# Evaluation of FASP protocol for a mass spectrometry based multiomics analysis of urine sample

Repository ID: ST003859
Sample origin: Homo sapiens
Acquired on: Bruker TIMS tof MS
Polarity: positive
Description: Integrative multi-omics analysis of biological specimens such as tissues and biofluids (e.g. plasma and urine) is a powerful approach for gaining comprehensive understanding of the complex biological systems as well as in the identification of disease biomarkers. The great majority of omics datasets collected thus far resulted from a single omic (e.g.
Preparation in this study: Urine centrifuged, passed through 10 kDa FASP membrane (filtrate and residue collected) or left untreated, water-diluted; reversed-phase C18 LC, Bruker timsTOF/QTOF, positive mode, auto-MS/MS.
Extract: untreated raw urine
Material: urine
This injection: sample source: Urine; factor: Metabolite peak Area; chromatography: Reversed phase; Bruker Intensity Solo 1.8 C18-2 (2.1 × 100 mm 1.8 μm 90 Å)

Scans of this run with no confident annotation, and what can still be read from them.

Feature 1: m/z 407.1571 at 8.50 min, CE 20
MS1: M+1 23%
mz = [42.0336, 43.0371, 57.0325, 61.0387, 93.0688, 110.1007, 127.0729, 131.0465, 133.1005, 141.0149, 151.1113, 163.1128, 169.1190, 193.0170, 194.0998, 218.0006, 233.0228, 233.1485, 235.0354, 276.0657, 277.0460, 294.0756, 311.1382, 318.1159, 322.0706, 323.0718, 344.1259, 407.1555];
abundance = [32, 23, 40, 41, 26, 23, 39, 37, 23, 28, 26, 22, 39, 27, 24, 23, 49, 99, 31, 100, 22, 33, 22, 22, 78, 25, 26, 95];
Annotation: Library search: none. Formula: undetermined. Low-mass fragments fit 57.0325 C3H5O+, 42.0336 C2H4N+.

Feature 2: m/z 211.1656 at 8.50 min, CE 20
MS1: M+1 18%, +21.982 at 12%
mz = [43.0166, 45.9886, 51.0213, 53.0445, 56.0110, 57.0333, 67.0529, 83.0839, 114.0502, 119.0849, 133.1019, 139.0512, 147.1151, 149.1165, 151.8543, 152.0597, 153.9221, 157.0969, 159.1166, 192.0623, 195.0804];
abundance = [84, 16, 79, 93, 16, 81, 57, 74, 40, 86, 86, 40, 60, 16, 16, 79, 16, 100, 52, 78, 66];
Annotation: Ion formula probably C13H23O2+. This scan alone may not settle the call. Some main peaks are unassigned, so the spectrum may be mixed.

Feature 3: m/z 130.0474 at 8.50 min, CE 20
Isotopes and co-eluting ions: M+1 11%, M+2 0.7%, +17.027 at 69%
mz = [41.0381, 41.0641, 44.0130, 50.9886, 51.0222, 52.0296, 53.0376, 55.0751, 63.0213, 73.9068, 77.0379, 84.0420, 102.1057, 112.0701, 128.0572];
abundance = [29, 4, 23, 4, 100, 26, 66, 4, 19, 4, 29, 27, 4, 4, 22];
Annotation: Likely formula C5H7NO3 ([M+H]+, ion C5H8NO3+). This scan alone may not settle the call. (p = 0.92).
Peak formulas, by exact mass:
- 41.0381 C3H5+ loss of C2H3NO3
- 44.0130 CH2NO+ loss of C4H6O2
- 51.0222 C4H3+ loss of CH5NO3
- 53.0376 C4H5+ loss of CH3NO3
Chance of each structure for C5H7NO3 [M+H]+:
- Pyroglutamic acid, O=C1CCC(C(=O)O)N1 (9%)
- 4-hydroxy-2,3-dihydro-1H-pyrrole-2-carboxylic acid, O=C(O)C1CC(O)=CN1 (4%)
- other (87%)

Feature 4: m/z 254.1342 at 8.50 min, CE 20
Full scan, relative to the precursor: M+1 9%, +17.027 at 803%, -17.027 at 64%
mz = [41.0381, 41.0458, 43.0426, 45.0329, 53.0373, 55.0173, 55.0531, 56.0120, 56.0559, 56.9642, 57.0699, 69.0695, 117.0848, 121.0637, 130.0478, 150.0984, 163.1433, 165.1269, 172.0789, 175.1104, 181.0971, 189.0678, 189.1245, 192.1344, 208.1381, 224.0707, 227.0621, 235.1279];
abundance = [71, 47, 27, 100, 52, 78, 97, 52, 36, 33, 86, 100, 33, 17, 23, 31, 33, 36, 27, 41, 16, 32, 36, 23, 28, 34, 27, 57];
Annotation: Ion formula probably C13H20NO4+. This scan alone may not settle the call. (p = 0.75).
Peak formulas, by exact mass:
- 41.0381 C3H5+
- 45.0329 C2H5O+
- 53.0373 C4H5+
- 55.0173 C3H3O+ loss of C10H17NO3
- 55.0531 C4H7+ loss of C9H13NO4
- 56.0120 C2H2NO+ loss of C11H18O3
- 57.0699 C4H9+ loss of C9H11NO4
- 69.0695 C5H9+ loss of C8H11NO4
- 121.0637 C8H9O+ loss of C5H11NO3
- 130.0478 C5H8NO3+ loss of C8H12O
- 165.1269 C11H17O+ loss of C2H3NO3
- 175.1104 C12H15O+ loss of CH5NO3

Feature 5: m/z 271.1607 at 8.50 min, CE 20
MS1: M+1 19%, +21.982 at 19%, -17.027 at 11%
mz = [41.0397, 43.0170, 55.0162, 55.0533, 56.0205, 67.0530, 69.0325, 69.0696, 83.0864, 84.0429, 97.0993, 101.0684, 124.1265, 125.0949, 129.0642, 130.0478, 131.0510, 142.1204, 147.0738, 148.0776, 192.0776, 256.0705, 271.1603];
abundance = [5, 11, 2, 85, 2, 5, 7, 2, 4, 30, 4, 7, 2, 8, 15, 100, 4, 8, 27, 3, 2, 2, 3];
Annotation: A weak lead: FA 8:1 amide of glutamine, C13H22N2O4, [M+H]+. (p = 0.54).
Peak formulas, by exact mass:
- 41.0397 C3H5+
- 43.0170 C2H3O+
- 55.0533 C4H7+
- 67.0530 C5H7+
- 69.0325 C4H5O+
- 83.0864 C6H11+ loss of C7H12N2O4
- 84.0429 C4H6NO+ loss of C9H17NO3
- 97.0993 C7H13+ loss of C6H10N2O4
- 125.0949 C8H13O+ loss of C5H10N2O3
- 129.0642 C5H9N2O2+ loss of C8H14O2
- 130.0478 C5H8NO3+ loss of C8H15NO
- 142.1204 C8H16NO+ loss of C5H7NO3
- 147.0738 C5H11N2O3+ loss of C8H12O

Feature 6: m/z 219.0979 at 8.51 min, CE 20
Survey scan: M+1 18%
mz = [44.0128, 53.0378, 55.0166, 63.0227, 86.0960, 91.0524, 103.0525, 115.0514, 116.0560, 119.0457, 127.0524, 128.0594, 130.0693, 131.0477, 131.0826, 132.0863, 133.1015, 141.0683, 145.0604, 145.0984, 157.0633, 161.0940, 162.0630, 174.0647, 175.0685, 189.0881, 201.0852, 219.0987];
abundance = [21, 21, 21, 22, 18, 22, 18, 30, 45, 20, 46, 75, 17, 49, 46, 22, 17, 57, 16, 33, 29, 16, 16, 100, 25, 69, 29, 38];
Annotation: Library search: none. Formula: undetermined. Losses from the precursor: CH2O to 189.0881, C2H2O3 to 145.0984. Low-mass fragments fit 86.0960 C5H12N+, 55.0166 C3H3O+. Possible markers: 86.0960 (leucine or isoleucine immonium).

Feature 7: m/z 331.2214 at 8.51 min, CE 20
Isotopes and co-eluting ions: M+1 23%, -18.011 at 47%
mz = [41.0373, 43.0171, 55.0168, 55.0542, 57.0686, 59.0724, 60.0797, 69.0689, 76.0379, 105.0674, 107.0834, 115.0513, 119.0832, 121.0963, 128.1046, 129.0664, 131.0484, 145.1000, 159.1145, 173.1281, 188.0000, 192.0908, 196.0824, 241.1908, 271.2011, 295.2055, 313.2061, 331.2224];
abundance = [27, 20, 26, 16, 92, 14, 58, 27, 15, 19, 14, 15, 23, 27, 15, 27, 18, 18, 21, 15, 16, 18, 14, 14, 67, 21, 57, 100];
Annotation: Composition C21H31O3+; not identified further. This scan alone may not settle the call.

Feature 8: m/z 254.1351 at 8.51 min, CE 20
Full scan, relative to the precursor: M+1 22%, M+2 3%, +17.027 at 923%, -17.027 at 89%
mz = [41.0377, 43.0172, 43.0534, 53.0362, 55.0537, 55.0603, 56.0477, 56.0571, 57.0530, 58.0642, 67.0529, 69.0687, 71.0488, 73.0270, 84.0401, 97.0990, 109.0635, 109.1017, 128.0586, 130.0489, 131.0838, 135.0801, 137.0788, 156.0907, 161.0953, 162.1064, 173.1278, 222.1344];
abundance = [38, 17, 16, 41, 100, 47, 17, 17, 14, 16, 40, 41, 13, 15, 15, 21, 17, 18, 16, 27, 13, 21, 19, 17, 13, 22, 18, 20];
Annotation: Ion formula probably C13H20NO4+. Another ion of the same compound would help confirm this. (p = 0.85).
Peak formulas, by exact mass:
- 41.0377 C3H5+
- 43.0172 C2H3O+
- 43.0534 C3H7+
- 55.0537 C4H7+ loss of C9H13NO4
- 67.0529 C5H7+ loss of C8H13NO4
- 69.0687 C5H9+ loss of C8H11NO4
- 71.0488 C4H7O+ loss of C9H13NO3
- 73.0270 C3H5O2+ loss of C10H15NO2
- 97.0990 C7H13+ loss of C6H7NO4
- 109.0635 C7H9O+ loss of C6H11NO3
- 109.1017 C8H13+ loss of C5H7NO4
- 131.0838 C10H11+ loss of C3H9NO4
- 135.0801 C9H11O+ loss of C4H9NO3
- 137.0788 C5H13O4+ loss of C8H7N
- 161.0953 C11H13O+ loss of C2H7NO3

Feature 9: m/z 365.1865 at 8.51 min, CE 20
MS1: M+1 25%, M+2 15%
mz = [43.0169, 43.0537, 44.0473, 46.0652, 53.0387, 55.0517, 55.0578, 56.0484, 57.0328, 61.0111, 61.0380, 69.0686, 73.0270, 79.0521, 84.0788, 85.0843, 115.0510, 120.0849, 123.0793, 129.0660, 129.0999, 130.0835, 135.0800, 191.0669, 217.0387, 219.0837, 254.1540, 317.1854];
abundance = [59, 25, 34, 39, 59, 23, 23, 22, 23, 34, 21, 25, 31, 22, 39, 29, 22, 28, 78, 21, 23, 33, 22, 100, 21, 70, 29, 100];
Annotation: Likely formula C16H32N2O3S2 ([M+H]+, ion C16H33N2O3S2+). This scan alone may not settle the call. (p = 0.72).
Peak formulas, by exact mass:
- 43.0169 C2H3O+
- 43.0537 C3H7+
- 44.0473 C2H6N+
- 46.0652 C2H8N+
- 53.0387 C4H5+
- 56.0484 C3H6N+
- 57.0328 C3H5O+
- 61.0111 C2H5S+
- 69.0686 C5H9+
- 73.0270 C3H5O2+
- 79.0521 C6H7+
- 84.0788 C5H10N+
- 115.0510 C4H7N2O2+
- 120.0849 C5H14NS+
- 123.0793 C8H11O+
- 129.0660 C5H9N2O2+
- 129.0999 C6H13N2O+
- 135.0800 C9H11O+
- 191.0669 C7H15N2S2+ loss of C9H18O3
- 219.0837 C10H19OS2+ loss of C6H14N2O2
- 254.1540 C14H24NOS+ loss of C2H9NO2S
- 317.1854 C15H29N2O3S+ loss of CH4S
Chance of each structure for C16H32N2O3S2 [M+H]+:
- CSCCC(CCCCC(=O)NCCCCC(N)C(=O)O)SC (in silico) (13%)
- other (87%)

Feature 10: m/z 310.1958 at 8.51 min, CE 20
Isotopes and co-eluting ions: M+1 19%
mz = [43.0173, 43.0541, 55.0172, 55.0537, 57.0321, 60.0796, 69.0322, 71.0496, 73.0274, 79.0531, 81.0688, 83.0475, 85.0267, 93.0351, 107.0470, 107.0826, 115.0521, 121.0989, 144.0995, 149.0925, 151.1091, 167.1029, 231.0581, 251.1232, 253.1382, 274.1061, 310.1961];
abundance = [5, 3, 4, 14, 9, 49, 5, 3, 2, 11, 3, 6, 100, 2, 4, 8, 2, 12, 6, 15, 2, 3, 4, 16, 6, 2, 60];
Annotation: A weak lead: CAR 10:3, C17H27NO4, [M+H]+. (p = 0.55).
Peak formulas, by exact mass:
- 43.0173 C2H3O+
- 55.0537 C4H7+
- 57.0321 C3H5O+
- 60.0796 C3H10N+
- 69.0322 C4H5O+
- 79.0531 C6H7+
- 83.0475 C5H7O+
- 85.0267 C4H5O2+
- 107.0470 C7H7O+
- 121.0989 C9H13+ loss of C8H15NO4
- 144.0995 C7H14NO2+ loss of C10H14O2
- 310.1961 precursor

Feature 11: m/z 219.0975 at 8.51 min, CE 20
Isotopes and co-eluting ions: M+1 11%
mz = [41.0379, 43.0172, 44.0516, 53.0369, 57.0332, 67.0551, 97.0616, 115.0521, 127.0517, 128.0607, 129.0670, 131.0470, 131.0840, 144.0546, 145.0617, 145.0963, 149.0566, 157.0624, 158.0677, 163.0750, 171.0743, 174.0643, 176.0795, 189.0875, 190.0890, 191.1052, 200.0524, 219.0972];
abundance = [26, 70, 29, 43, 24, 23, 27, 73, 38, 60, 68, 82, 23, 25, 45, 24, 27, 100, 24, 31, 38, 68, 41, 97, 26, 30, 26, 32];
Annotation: Ion formula probably C11H16NaO3+. (p = 0.57).
Peak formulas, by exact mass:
- 41.0379 C3H5+ loss of C8H11NaO3
- 43.0172 C2H3O+ loss of C9H13NaO2
- 57.0332 C3H5O+ loss of C8H11NaO2
- 67.0551 C5H7+ loss of C6H9NaO3
- 97.0616 C4H10NaO+ loss of C7H6O2
- 145.0617 C8H10NaO+ loss of C3H6O2
- 149.0566 C7H10NaO2+ loss of C4H6O
- 163.0750 C10H11O2+ loss of CH5NaO
- 189.0875 C10H14NaO2+ loss of CH2O
- 191.1052 C10H16NaO2+ loss of CO
- 219.0972 precursor

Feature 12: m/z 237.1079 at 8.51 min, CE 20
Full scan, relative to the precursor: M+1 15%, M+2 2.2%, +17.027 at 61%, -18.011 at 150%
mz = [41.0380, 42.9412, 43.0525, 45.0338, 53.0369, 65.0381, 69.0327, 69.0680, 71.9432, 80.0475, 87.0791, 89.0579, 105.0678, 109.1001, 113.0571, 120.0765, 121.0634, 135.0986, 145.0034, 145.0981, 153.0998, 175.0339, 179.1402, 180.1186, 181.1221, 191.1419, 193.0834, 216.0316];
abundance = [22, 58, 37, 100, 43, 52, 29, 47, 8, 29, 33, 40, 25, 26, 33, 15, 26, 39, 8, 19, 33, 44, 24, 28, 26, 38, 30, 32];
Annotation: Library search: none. Formula: undetermined. Losses from the precursor: C5H8O4 to 105.0678. Low-mass fragments fit 89.0579 C4H9O2+, 69.0680 C5H9+, 45.0338 C2H5O+, 43.0525 C3H7+, 41.0380 C3H5+. Possible markers: 89.0579 (polyethylene glycol unit).

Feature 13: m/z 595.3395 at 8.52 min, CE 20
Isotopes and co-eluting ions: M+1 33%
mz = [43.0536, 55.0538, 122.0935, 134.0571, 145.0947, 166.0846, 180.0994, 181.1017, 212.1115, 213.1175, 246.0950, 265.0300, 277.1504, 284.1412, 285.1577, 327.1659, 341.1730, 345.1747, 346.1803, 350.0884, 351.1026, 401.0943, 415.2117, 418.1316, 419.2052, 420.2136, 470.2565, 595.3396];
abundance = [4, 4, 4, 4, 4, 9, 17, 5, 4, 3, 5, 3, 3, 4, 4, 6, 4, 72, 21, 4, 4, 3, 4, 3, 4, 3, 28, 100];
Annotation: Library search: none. Formula: undetermined. Low-mass fragments fit 145.0947 C6H13N2O2+, 55.0538 C4H7+, 43.0536 C3H7+.

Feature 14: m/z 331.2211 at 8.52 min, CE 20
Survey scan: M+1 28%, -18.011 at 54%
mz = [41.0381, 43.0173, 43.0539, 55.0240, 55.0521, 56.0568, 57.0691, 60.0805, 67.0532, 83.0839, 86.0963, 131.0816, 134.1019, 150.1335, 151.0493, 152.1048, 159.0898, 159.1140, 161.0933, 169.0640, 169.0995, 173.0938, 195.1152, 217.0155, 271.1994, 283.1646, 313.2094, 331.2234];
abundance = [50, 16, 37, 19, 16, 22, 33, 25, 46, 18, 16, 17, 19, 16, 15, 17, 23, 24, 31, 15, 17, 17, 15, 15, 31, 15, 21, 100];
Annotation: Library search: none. Tentative formulas, best first: C16H31N2O5+ (score 0.73, explains 76%). The first would be C16H30N2O5 as [M+H]+. Under C16H31N2O5+: fragment formulas: 313.2094 C16H29N2O4+, 283.1646 C14H23N2O4+, 271.1994 C14H27N2O3+, 173.0938 C12H13O+, 169.0995 C13H13+, 169.0640 C12H9O+, 159.0898 C10H11N2+, 152.1048 C9H14NO+, 151.0493 C7H7N2O2+, 131.0816 C5H11N2O2+, 86.0963 C5H12N+, 83.0839 C6H11+, 67.0532 C5H7+, 60.0805 C3H10N+, 57.0691 C4H9+, 55.0521 C4H7+, 43.0539 C3H7+, 43.0173 C2H3O+, 41.0381 C3H5+. Losses from the precursor: H2O to 313.2094, C2H4O2 to 271.1994.

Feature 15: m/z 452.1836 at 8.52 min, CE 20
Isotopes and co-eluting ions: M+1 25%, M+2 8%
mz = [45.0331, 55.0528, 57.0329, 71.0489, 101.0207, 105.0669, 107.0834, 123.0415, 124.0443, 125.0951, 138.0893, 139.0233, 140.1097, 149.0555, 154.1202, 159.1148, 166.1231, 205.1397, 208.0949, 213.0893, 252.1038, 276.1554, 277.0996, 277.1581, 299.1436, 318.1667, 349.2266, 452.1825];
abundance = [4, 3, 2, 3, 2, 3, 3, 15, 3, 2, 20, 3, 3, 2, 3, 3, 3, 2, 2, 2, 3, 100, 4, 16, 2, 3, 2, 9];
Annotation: Likely formula C22H29NO9 ([M+H]+, ion C22H30NO9+). Likely class: Organooxygen compounds. (p = 0.88).
Peak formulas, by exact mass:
- 45.0331 C2H5O+
- 138.0893 C8H12NO+
Chance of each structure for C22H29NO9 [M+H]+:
- O=C(O)C1OC(Oc2cc(CCC=CC(=O)N3CCCCC3)ccc2O)C(O)C(O)C1O (in silico) (8%)
- O=C(O)C1OC(Oc2ccc(CCC=CC(=O)N3CCCCC3)cc2O)C(O)C(O)C1O (in silico) (3%)
- other (89%)
